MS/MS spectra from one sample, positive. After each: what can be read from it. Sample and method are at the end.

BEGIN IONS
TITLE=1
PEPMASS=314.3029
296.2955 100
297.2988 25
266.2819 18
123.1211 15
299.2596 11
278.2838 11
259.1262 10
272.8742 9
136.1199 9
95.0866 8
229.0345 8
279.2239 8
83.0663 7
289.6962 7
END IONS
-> The ion is C19H40NO2+. This scan alone may not settle the call. tR 7.3 min.
Annotated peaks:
- 296.2955 C19H38NO+ (loss of H2O)
- 278.2838 C19H36N+ (loss of 2 H2O)
- 266.2819 C18H36N+ (loss of CH4O2)
- 95.0866 C7H11+

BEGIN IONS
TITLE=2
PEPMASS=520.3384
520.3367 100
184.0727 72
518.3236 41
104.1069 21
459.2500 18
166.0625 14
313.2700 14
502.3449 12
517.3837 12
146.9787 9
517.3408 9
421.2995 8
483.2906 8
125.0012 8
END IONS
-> Probably LPC 18:2, C26H50NO7P, as [M+H]+. tR 7.3 min.
Annotated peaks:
- 520.3367 precursor
- 313.2700 C19H37O3+
- 104.1069 C5H14NO+

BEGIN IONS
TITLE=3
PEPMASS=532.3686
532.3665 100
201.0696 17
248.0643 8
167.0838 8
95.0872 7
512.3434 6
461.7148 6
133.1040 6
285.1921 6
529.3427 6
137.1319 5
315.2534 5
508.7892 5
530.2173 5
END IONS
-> Fragments with one fitting formula: 137.1319 C10H17+. Formula: undetermined. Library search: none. tR 7.4 min.

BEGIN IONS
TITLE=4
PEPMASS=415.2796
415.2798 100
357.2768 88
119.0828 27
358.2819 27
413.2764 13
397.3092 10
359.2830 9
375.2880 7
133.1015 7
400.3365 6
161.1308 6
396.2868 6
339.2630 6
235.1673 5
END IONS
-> Ion formula probably C24H40NaO4+. Class: Steroids and steroid derivatives. tR 6.8 min.
Annotated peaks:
- 415.2798 precursor
- 133.1015 C10H13+
Possible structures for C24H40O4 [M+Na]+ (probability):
- ChenoDeoxyCholic acid, CC(CCC(=O)O)C1CCC2C3C(O)CC4CC(O)CCC4(C)C3CCC12C 7%
- Deoxycholic acid, CC(CCC(=O)O)C1CCC2C3CCC4CC(O)CCC4(C)C3CC(O)C12C 5%
- something else 88%

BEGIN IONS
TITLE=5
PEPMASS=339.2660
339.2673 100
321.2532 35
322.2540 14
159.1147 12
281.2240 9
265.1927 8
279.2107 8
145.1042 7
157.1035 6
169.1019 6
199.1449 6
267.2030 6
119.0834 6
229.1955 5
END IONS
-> Ion formula probably C24H35O+. This scan alone may not settle the call. tR 6.7 min.
Annotated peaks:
- 339.2673 precursor
- 321.2532 C24H33+ (loss of H2O)
- 281.2240 C21H29+ (loss of C3H6O)
- 279.2107 C21H27+ (loss of C3H8O)
- 265.1927 C20H25+ (loss of C4H10O)
- 229.1955 C17H25+ (loss of C7H10O)
- 199.1449 C15H19+ (loss of C9H16O)
- 169.1019 C13H13+ (loss of C11H22O)
- 159.1147 C12H15+ (loss of C12H20O)
- 119.0834 C9H11+

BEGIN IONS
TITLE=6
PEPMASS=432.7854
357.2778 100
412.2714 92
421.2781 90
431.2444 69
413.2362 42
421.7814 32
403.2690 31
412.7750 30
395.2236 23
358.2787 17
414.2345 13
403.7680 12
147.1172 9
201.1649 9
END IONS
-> Mass differences fit HF to 412.7750. Formula: undetermined. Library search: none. tR 6.8 min.

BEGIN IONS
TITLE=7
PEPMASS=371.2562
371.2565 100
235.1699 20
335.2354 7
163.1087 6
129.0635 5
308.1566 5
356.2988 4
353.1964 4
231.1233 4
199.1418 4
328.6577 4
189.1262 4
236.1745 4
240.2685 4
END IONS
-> The ion is C24H35O3+. This scan alone may not settle the call. tR 7.3 min.

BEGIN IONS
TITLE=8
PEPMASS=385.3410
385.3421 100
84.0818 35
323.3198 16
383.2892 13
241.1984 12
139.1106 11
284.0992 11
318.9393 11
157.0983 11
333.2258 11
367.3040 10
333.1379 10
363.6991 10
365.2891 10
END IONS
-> The ion is C22H45N2O3+. This scan alone may not settle the call. tR 7.3 min.

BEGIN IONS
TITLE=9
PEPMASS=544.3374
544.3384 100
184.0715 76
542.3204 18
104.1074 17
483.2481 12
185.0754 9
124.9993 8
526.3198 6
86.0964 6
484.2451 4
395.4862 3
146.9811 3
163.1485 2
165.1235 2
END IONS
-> A weak lead: LPC 20:4, C28H50NO7P, [M+H]+. tR 7.2 min.
Annotated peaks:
- 544.3384 precursor
- 184.0715 C5H15NO4P+
- 124.9993 C2H6O4P+
- 104.1074 C5H14NO+
- 86.0964 C5H12N+

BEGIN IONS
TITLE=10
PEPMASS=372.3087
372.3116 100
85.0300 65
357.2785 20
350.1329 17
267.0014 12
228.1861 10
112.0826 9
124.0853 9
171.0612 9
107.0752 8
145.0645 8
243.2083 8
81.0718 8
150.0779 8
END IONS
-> The ion is C21H42NO4+. This scan alone may not settle the call. Much of the strong signal is not assigned to this ion. tR 7.0 min.

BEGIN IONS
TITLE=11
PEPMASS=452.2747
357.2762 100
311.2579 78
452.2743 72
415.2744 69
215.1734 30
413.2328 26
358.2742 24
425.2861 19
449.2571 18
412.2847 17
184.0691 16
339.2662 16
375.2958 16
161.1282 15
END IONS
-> Ion formula probably C21H43NO7P+. This scan alone may not settle the call. tR 6.8 min.

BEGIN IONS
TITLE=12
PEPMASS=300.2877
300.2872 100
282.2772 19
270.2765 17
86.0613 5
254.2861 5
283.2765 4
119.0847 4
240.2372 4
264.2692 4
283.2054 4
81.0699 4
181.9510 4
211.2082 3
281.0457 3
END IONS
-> The ion is C18H38NO2+. tR 7.4 min.

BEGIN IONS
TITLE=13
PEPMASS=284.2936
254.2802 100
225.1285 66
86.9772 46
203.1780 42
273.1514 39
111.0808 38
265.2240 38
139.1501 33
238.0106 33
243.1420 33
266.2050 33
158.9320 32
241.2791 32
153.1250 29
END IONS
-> Mass differences fit CH2O to 254.2802. Formula: undetermined. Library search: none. tR 7.1 min.

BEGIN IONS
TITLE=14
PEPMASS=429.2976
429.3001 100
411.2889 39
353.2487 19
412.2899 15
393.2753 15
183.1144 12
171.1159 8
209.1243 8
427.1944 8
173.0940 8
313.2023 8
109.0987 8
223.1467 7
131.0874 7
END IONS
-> Ion formula probably C27H41O4+. tR 7.2 min.
Annotated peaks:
- 429.3001 precursor
- 411.2889 C27H39O3+ (loss of H2O)
- 393.2753 C27H37O2+ (loss of 2 H2O)
- 353.2487 C24H33O2+ (loss of C3H8O2)
- 223.1467 C17H19+
- 183.1144 C14H15+
- 173.0940 C12H13O+
- 171.1159 C13H15+

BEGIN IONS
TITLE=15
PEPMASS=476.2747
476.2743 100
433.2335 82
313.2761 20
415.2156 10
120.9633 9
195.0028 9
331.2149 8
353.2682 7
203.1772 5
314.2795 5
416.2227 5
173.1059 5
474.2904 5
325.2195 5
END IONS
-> A weak lead: LPE 16:0, C21H44NO7P, [M+Na]+. tR 7.4 min.
Annotated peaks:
- 476.2743 precursor
- 433.2335 C19H39NaO7P+ (loss of C2H5N)
- 415.2156 C19H37NaO6P+ (loss of C2H7NO)

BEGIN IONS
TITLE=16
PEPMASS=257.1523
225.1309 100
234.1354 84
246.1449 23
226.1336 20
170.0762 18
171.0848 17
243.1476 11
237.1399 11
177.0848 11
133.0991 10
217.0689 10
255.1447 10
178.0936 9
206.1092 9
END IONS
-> Formula: undetermined. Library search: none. tR 6.7 min.

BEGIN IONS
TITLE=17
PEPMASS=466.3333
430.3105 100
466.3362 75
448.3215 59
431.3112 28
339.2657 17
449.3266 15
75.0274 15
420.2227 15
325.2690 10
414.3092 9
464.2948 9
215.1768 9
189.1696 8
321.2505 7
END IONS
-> Tentatively CSCCNC(=O)CCC(C)C1CCC2C3CCC4CC(O)CCC4(C)C3CC(O)C12C or a related isomer (C27H47NO3S, [M+H]+). Class: Steroids and steroid derivatives. tR 7.0 min.
Annotated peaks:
- 466.3362 precursor
- 448.3215 C27H46NO2S+ (loss of H2O)
- 430.3105 C27H44NOS+ (loss of 2 H2O)
- 339.2657 C24H35O+ (loss of C3H13NO2S)
- 325.2690 C20H37O3+ (loss of C7H11NS)
- 215.1768 C16H23+
- 75.0274 C3H7S+
Possible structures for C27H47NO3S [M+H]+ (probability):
- CSCCNC(=O)CCC(C)C1CCC2C3CCC4CC(O)CCC4(C)C3CC(O)C12C 41%
- CSCCNC(=O)CCC(C)C1CCC2C3C(O)CC4CC(O)CCC4(C)C3CCC12C 21%
- something else 38%

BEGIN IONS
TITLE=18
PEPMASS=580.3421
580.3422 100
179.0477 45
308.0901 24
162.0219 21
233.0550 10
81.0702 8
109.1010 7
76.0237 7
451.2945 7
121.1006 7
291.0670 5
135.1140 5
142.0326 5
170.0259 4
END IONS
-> Tentatively CC(C)=CCCC(C)=CCCC(C)=CCCC(C)=CCSCC(NC(=O)CCC(N)C(=O)O)C(=O)NCC(=O)O or a related isomer (C30H49N3O6S, [M+H]+). Class: Carboxylic acids and derivatives. tR 7.3 min.
Annotated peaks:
- 580.3422 precursor
- 451.2945 C25H43N2O3S+ (loss of C5H7NO3)
- 291.0670 C15H15O4S+
- 233.0550 C11H9N2O4+
- 170.0259 C7H8NO2S+
- 162.0219 C5H8NO3S+
- 121.1006 C9H13+
- 109.1010 C8H13+
- 81.0702 C6H9+
Possible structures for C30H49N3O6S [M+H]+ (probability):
- CC(C)=CCCC(C)=CCCC(C)=CCCC(C)=CCSCC(NC(=O)CCC(N)C(=O)O)C(=O)NCC(=O)O 62%
- CC(C)=CCCC(C)=CCCC(C)=CCCC(C)=CCNC(CCC(=O)NC(CS)C(=O)NCC(=O)O)C(=O)O 9%
- something else 29%

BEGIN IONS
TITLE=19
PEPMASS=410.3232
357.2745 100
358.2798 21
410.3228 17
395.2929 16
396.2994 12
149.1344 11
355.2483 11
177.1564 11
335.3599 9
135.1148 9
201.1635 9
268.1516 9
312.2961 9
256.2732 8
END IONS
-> The ion is C24H44NO4+. This scan alone may not settle the call. tR 6.9 min.
Annotated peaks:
- 410.3228 precursor
- 357.2745 C24H37O2+ (loss of 2 H2O + NH3)
- 268.1516 C14H22NO4+ (loss of C10H22)
- 201.1635 C15H21+
- 135.1148 C10H15+
Possible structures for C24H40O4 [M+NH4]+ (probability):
- Hyodeoxycholic acid, CC(CCC(=O)O)C1CCC2C3CC(O)C4CC(O)CCC4(C)C3CCC12C 9%
- ChenoDeoxyCholic acid, CC(CCC(=O)O)C1CCC2C3C(O)CC4CC(O)CCC4(C)C3CCC12C 3%
- Isodeoxycholic acid, CC(CCC(=O)O)C1CCC2C3C(O)CC4CCCCC4(C)C3CC(O)C12C 3%
- something else 85%

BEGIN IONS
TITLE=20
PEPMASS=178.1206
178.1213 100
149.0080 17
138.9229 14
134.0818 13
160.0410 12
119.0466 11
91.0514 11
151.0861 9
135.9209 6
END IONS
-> The ion is C11H16NO+. This scan alone may not settle the call. tR 7.2 min.

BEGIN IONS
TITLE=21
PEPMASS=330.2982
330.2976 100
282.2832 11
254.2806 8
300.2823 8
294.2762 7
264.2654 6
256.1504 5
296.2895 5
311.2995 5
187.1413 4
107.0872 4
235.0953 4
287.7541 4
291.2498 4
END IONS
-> The ion is C19H40NO3+. This scan alone may not settle the call. tR 7.1 min.

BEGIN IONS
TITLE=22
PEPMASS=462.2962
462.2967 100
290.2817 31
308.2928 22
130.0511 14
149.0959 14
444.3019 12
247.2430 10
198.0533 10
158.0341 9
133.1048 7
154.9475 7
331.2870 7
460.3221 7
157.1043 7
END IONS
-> Ion formula probably C23H45NO6P+. This scan alone may not settle the call. tR 7.4 min.

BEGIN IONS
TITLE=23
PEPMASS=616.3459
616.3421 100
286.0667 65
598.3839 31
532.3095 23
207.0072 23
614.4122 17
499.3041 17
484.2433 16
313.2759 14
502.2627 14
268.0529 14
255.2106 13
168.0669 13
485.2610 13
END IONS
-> Likely formula C27H54NO12P ([M+H]+, ion C27H55NO12P+). This scan alone may not settle the call. tR 7.3 min.
Annotated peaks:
- 616.3421 precursor
- 484.2433 C24H39NO7P+ (loss of C3H16O5)
- 255.2106 C19H27+

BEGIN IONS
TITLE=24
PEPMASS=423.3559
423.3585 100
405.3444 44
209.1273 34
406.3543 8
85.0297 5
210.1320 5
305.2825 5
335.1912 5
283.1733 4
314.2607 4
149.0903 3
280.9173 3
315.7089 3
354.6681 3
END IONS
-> Mass differences fit H2O to 405.3444. Candidate ion formulas, none certain: C25H47N2O3+ (score 0.84, explains 53%). Top candidate: [M+H]+ of C25H46N2O3. Under C25H47N2O3+: fragment formulas: 405.3444 C25H45N2O2+, 305.2825 C21H37O+, 209.1273 C11H17N2O2+, 149.0903 C5H13N2O3+. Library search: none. tR 7.5 min.

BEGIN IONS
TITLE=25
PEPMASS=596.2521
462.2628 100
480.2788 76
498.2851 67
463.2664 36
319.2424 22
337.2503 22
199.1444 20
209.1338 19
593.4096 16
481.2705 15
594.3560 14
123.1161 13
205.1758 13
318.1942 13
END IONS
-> Ion formula probably C26H46NO10S2+. tR 7.2 min.
Annotated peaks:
- 498.2851 C26H44NO6S+ (loss of H2O4S)
- 209.1338 C13H21S+
- 123.1161 C9H15+
Possible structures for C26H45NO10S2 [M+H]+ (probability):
- 3-Sulfocholyltaurine, CC(CCC(=O)NCCS(=O)(=O)O)C1CCC2C3C(O)CC4CC(OS(=O)(=O)O)CCC4(C)C3CC(O)C12C 20%
- CC(CCC(=O)NCCS(=O)(=O)O)C1CCC2C3C(OS(=O)(=O)O)CC4CC(O)CCC4(C)C3CC(O)C12C 5%
- something else 75%

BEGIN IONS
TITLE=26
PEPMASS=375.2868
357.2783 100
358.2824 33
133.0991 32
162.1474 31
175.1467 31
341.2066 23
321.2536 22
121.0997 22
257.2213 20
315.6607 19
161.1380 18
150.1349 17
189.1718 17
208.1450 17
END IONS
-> Ion formula probably C24H39O3+. Much of the strong signal is not assigned to this ion. tR 7.5 min.

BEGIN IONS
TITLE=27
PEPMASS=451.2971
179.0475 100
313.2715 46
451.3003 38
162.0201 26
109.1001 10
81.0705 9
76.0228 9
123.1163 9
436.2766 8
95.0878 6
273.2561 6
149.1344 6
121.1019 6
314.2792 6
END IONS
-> Ion formula probably C25H43N2O3S+. This scan alone may not settle the call. tR 7.4 min.
Annotated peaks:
- 451.3003 precursor
- 313.2715 C19H37O3+ (loss of C6H6N2S)
- 273.2561 C20H33+ (loss of C5H10N2O3S)
- 162.0201 C5H8NO3S+
- 123.1163 C9H15+
- 121.1019 C9H13+
- 109.1001 C8H13+
- 81.0705 C6H9+
Possible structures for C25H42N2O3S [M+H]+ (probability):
- S-[(2E,6E,10E)-geranylgeranyl]-cysteinylglycine, CC(C)=CCCC(C)=CCCC(C)=CCCC(C)=CCSCC(N)C(=O)NCC(=O)O 27%
- something else 73%

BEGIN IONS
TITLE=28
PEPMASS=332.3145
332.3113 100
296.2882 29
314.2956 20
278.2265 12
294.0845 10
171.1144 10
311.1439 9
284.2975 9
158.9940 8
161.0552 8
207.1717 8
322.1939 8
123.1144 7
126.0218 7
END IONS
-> The ion is C19H42NO3+. This scan alone may not settle the call. tR 7.0 min.

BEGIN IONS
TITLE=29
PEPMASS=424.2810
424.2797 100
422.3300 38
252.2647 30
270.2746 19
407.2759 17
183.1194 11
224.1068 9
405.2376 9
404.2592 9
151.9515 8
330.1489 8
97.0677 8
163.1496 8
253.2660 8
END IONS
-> Ion formula probably C20H43NO6P+. This scan alone may not settle the call. tR 7.2 min.

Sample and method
Sample origin: Mus musculus
MS platform: maXis
Preparation in this study: Extracts of mouse samples analysed by LC-MS on a maXis qTOF; extraction solvent blanks included.
Title: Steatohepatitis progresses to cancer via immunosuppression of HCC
